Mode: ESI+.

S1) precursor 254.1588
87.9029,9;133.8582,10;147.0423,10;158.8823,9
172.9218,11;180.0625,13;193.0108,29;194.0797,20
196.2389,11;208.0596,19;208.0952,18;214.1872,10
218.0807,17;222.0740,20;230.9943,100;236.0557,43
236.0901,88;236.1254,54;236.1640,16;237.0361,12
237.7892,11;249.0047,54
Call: The ion is C10H24NO6+. This scan alone may not settle the call. RT 87 s.

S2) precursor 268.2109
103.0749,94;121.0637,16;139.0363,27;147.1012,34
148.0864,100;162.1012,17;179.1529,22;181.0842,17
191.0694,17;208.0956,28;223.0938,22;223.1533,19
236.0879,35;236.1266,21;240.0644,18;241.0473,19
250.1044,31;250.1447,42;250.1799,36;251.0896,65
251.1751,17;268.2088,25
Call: Best ion formula, uncertain: C12H30NO5+. RT 205 s.

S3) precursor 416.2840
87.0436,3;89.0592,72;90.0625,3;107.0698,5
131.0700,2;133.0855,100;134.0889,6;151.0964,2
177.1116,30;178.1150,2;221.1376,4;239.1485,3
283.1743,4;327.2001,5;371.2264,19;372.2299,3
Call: Likely formula C18H38O9 ([M+NH4]+, ion C18H42NO9+). Class: Organooxygen compounds. RT 193 s.
Fragment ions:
89.0592: C4H9O2+
107.0698: C4H11O3+
133.0855: C6H13O3+
177.1116: C8H17O4+
283.1743: C12H27O7+
327.2001: C14H31O8+ (loss of C4H11NO)
371.2264: C16H35O9+ (loss of C2H7N)
Structure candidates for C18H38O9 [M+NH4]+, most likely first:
3,6,9,12,15,18,21,24-octaoxahexacosan-1-ol, CCOCCOCCOCCOCCOCCOCCOCCOCCO, p=0.41
not listed, p=0.59

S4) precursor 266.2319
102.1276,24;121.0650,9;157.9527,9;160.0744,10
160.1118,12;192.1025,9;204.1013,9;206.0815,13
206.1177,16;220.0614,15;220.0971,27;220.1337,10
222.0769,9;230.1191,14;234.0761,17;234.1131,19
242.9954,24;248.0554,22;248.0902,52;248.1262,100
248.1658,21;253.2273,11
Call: Low-mass fragments fit 102.1276 C6H16N+. No confident formula. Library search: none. RT 113 s.

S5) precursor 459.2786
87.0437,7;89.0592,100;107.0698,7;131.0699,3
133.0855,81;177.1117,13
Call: [M+H]+ of C20H42O11, probably decaethylene glycol, OCCOCCOCCOCCOCCOCCOCCOCCOCCOCCO. Class: Organooxygen compounds. RT 220 s.
Fragment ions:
87.0437: C4H7O2+
89.0592: C4H9O2+ (piece *CCOCCO)
107.0698: C4H11O3+ (piece *OCCOCCO)
133.0855: C6H13O3+ (piece *CCOCCOCCO)
177.1117: C8H17O4+ (piece *CCOCCOCCOCCO)
Structure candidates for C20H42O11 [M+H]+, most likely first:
decaethylene glycol, OCCOCCOCCOCCOCCOCCOCCOCCOCCOCCO, p=0.70
not listed, p=0.30

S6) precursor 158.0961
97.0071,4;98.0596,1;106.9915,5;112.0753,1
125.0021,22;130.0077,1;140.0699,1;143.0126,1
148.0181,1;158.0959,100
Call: Best ion formula, uncertain: C11H12N+. Another ion of the same compound would help confirm this. RT 77 s.

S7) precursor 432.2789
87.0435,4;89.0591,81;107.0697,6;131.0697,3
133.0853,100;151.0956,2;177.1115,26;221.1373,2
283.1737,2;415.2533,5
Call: [M+NH4]+ of C18H38O10, probably Nonaethylene glycol, OCCOCCOCCOCCOCCOCCOCCOCCOCCO. RT 206 s.
Fragment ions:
89.0591: C4H9O2+ (piece *CCOCCO)
107.0697: C4H11O3+ (piece *OCCOCCO)
133.0853: C6H13O3+ (piece *CCOCCOCCO)
177.1115: C8H17O4+ (piece *CCOCCOCCOCCO)
415.2533: C18H39O10+ (loss of NH3)
Structure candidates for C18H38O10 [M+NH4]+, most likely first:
Nonaethylene glycol, OCCOCCOCCOCCOCCOCCOCCOCCOCCO, p=0.88
not listed, p=0.12

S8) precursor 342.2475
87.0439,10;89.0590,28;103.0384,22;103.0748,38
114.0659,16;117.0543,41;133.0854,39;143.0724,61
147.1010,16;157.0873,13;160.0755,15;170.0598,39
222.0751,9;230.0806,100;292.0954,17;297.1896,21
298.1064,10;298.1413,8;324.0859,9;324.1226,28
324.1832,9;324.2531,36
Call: Best ion formula, uncertain: C15H36NO7+. This scan alone may not settle the call. RT 201 s.

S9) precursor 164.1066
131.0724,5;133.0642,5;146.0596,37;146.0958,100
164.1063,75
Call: [M+H]+ of C10H13NO, probably Methcathinone, CNC(C)C(=O)c1ccccc1. RT 127 s.
Fragment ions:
133.0642: C9H9O+ (loss of CH5N)
146.0958: C10H12N+ (loss of H2O)
164.1063: C10H14NO+ precursor
Structure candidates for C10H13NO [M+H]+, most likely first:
Methcathinone, CNC(C)C(=O)c1ccccc1, p=0.78
not listed, p=0.22

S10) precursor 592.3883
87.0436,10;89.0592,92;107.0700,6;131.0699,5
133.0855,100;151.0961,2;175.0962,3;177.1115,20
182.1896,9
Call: Likely formula C26H54O13 ([M+NH4]+, ion C26H58NO13+). RT 241 s.
Fragment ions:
87.0436: C4H7O2+
89.0592: C4H9O2+
107.0700: C4H11O3+
131.0699: C6H11O3+
133.0855: C6H13O3+
177.1115: C8H17O4+
182.1896: C12H24N+
Structure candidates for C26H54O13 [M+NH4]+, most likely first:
CCOCCOCCOCCOCCOCCOCCOCCOCCOCCOCCOCCOCCO, p=0.43
OCCOCCOCCOCCOCCOCCCCOCCOCCOCCOCCOCCOCCO, p=0.05
not listed, p=0.52

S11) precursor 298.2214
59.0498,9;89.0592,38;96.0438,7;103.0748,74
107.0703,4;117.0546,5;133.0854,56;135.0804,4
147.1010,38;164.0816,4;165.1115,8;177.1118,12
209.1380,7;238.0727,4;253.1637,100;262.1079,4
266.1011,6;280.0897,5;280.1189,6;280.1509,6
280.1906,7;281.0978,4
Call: Likely formula C13H28O6 ([M+NH4]+, ion C13H32NO6+). RT 176 s.
Fragment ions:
59.0498: C3H7O+
89.0592: C4H9O2+
103.0748: C5H11O2+
107.0703: C4H11O3+
117.0546: C5H9O3+
133.0854: C6H13O3+
147.1010: C7H15O3+
165.1115: C7H17O4+
209.1380: C9H21O5+ (loss of C4H11NO)
253.1637: C11H25O6+ (loss of C2H7N)

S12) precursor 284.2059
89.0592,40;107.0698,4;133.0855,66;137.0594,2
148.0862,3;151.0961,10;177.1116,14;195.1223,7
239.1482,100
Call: Tentatively 3,6,9,12,15-Pentaoxaheptadecan-1-ol, CCOCCOCCOCCOCCOCCO (C12H26O6, [M+NH4]+). Class: Organooxygen compounds. RT 132 s.
Fragment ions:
89.0592: C4H9O2+
133.0855: C6H13O3+
151.0961: C6H15O4+
195.1223: C8H19O5+ (loss of C4H11NO)
239.1482: C10H23O6+ (loss of C2H7N)
Structure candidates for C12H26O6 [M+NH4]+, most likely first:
3,6,9,12,15-Pentaoxaheptadecan-1-ol, CCOCCOCCOCCOCCOCCO, p=0.54
not listed, p=0.46

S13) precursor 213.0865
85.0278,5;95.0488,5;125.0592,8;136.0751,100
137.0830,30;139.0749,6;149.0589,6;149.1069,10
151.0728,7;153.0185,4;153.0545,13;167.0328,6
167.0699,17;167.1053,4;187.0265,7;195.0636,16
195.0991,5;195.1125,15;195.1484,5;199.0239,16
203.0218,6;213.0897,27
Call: Low-mass fragments fit 167.0699 C9H11O3+, 153.0545 C8H9O3+, 139.0749 C8H11O2+, 136.0751 C8H10NO+, 125.0592 C7H9O2+, 95.0488 C6H7O+, 85.0278 C4H5O2+. Commonly read as 136.0751 (tyrosine immonium), though other structures fit. Tentative formulas, best first: C9H13N2O4+ (score 0.29, explains 61%). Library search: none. RT 82 s.

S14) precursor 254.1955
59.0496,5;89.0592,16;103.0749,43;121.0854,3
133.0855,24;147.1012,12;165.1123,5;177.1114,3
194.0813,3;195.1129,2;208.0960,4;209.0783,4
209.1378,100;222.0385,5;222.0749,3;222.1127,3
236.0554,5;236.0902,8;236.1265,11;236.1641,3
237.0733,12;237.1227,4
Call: Likely formula C11H24O5 ([M+NH4]+, ion C11H28NO5+). RT 146 s.
Fragment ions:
59.0496: C3H7O+
89.0592: C4H9O2+
103.0749: C5H11O2+
133.0855: C6H13O3+
165.1123: C7H17O4+ (loss of C4H11NO)
209.1378: C9H21O5+ (loss of C2H7N)
Structure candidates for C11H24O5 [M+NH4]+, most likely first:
1-[2-[2-(2-ethoxyethoxy)ethoxy]ethoxy]-2-methoxyethane, CCOCCOCCOCCOCCOC, p=0.16
not listed, p=0.84

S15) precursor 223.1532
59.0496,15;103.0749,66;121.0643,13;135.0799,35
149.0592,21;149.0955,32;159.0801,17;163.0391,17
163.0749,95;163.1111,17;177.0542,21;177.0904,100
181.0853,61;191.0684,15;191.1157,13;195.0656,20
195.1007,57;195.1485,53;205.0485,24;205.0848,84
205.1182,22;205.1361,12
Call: The ion is C10H23O5+. This scan alone may not settle the call. RT 207 s.

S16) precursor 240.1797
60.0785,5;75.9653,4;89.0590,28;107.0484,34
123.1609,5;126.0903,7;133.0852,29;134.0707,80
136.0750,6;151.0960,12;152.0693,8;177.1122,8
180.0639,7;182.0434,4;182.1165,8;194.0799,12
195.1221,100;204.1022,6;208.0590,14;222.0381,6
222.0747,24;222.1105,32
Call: The ion is C10H26NO5+. This scan alone may not settle the call. RT 84 s.

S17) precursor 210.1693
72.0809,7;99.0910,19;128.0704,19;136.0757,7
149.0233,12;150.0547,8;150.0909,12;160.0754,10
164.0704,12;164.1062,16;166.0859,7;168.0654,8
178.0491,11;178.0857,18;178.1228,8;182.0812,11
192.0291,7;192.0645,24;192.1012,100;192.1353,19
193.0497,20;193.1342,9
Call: Best ion formula, uncertain: C9H24NO4+. Another ion of the same compound would help confirm this. RT 103 s.

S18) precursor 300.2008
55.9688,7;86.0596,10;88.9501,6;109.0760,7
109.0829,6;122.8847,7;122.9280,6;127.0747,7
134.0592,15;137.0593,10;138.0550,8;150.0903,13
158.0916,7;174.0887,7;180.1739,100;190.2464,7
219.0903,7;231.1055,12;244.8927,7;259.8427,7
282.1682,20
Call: The ion is C12H30NO7+. This scan alone may not settle the call. RT 157 s.

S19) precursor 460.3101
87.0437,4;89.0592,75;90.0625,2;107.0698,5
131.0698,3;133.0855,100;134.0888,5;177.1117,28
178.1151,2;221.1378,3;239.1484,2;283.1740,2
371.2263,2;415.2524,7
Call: Tentatively PEG-10EO, CCOCCOCCOCCOCCOCCOCCOCCOCCOCCO (C20H42O10, [M+NH4]+). Class: Organooxygen compounds. RT 207 s.
Fragment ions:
89.0592: C4H9O2+
107.0698: C4H11O3+
133.0855: C6H13O3+
177.1117: C8H17O4+
415.2524: C18H39O10+ (loss of C2H7N)
Structure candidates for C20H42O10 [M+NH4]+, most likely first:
PEG-10EO, CCOCCOCCOCCOCCOCCOCCOCCOCCOCCO, p=0.55
not listed, p=0.45

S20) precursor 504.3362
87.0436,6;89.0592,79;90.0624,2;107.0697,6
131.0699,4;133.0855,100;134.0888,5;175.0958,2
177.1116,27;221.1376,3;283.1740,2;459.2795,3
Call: Tentatively CCOCCOCCOCCOCCOCCOCCOCCOCCOCCOCCO (C22H46O11, [M+NH4]+). Class: Organooxygen compounds. RT 219 s.
Fragment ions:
87.0436: C4H7O2+
89.0592: C4H9O2+
107.0697: C4H11O3+
133.0855: C6H13O3+
177.1116: C8H17O4+
Structure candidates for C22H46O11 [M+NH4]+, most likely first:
CCOCCOCCOCCOCCOCCOCCOCCOCCOCCOCCO, p=0.64
OCCOCCOCCOCCOCCCCOCCOCCOCCOCCOCCO, p=0.03
not listed, p=0.33

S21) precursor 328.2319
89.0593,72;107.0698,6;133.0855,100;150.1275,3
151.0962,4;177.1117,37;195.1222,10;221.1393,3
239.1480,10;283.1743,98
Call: Likely formula C14H30O7 ([M+NH4]+, ion C14H34NO7+). Class: Organooxygen compounds. RT 150 s.
Fragment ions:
89.0593: C4H9O2+
107.0698: C4H11O3+
133.0855: C6H13O3+
151.0962: C6H15O4+
177.1117: C8H17O4+
195.1222: C8H19O5+
239.1480: C10H23O6+ (loss of C4H11NO)
283.1743: C12H27O7+ (loss of C2H7N)
Structure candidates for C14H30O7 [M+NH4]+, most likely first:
CCOCCOCCOCCOCCOCCOCCO, p=0.61
not listed, p=0.39

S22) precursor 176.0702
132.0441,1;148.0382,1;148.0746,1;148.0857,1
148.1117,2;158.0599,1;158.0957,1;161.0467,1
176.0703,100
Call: Best ion formula, uncertain: C10H10NO2+. RT 110 s.
Fragment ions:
132.0441: C8H6NO+ (loss of C2H4O)
148.0382: C8H6NO2+ (loss of C2H4)
148.0746: C9H10NO+ (loss of CO)
158.0599: C10H8NO+ (loss of H2O)
161.0467: C9H7NO2+•
176.0703: C10H10NO2+ precursor

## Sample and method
Source given for the study: environmental samples
Instrument: LTQ Orbitrap Elite
Preparation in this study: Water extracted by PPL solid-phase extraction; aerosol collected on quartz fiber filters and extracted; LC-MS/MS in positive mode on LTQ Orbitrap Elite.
Site: Imperial Beach
Material: aerosol
Setting: coastal air
Method: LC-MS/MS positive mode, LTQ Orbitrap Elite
Latitude and longitude as deposited: 32.58 N, 117.13 W
Title: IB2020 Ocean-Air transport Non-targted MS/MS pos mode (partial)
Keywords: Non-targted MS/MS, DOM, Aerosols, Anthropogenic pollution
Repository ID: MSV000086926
